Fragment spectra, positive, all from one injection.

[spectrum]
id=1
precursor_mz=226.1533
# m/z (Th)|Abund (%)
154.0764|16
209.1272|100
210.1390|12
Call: The ion is C11H20N3O2+.

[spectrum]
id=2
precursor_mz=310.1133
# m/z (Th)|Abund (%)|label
214.0705|28|C9H12NO5+ (C2H8O4 lost)
226.0689|61|
232.0813|31|C9H14NO6+ (C2H6O3 lost)
246.0979|57|C10H16NO6+ (CH2O2 + H2O lost)
256.0774|29|
274.0915|100|C11H16NO7+ (2 H2O lost)
292.1025|88|C11H18NO8+ (H2O lost)
Call: Ion C11H20NO9+, likely [M+H]+ of C11H19NO9; structure open. Confidence 0.75.
Structure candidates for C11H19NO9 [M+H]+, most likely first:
  Aceneuramic acid, CC(=O)NC(C(O)CC(=O)C(=O)O)C(O)C(O)C(O)CO 46%
  CC(=O)NC(C(O)C(O)CO)C1OC(O)(C(=O)O)CC1O 10%
  CC(=O)NC1C(O)CC2(OC1C(O)C(O)CO)OC2(O)O 6%
  N-acetylneuraminate, CC(=O)NC1C(O)CC(O)(C(=O)O)OC1C(O)C(O)CO 6%
  something else 32%

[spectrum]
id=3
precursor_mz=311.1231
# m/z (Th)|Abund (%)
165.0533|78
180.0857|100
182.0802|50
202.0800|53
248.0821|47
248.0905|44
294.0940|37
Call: [M+H]+ of C14H18N2O6, probably Glutamyltyrosine, NC(CCC(=O)NC(Cc1ccc(O)cc1)C(=O)O)C(=O)O.

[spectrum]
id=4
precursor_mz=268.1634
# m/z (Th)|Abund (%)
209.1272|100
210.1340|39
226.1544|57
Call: Ion C13H22N3O3+, likely [M+H]+ of C13H21N3O3; structure open.

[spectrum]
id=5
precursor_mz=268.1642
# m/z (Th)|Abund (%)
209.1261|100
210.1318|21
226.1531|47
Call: Ion C13H22N3O3+, likely [M+H]+ of C13H21N3O3; structure open. Some main peaks are unassigned, so the spectrum may be mixed.

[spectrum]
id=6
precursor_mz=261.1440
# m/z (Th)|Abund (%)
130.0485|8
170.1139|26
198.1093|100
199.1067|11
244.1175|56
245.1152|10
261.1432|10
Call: Tentative composition C11H21N2O5+.

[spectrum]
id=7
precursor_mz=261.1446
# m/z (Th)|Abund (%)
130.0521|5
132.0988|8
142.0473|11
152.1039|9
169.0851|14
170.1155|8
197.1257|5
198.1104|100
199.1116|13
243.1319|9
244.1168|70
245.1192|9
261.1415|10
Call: Tentative composition C11H21N2O5+. Some main peaks are unassigned, so the spectrum may be mixed.

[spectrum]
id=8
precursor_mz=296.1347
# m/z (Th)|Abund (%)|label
164.0908|100|C6H14NO4+
165.0935|17|
Call: Tentatively n6-ethyladenosine, CCNc1ncnc2c1ncn2C1OC(CO)C(O)C1O or a related isomer (C12H17N5O4, [M+H]+). Confidence 0.61.
Structure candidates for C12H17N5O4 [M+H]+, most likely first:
  N6,N6-Dimethyladenosine, CN(C)c1ncnc2c1ncn2C1OC(CO)C(O)C1O 30%
  n6-ethyladenosine, CCNc1ncnc2c1ncn2C1OC(CO)C(O)C1O 3%
  something else 67%
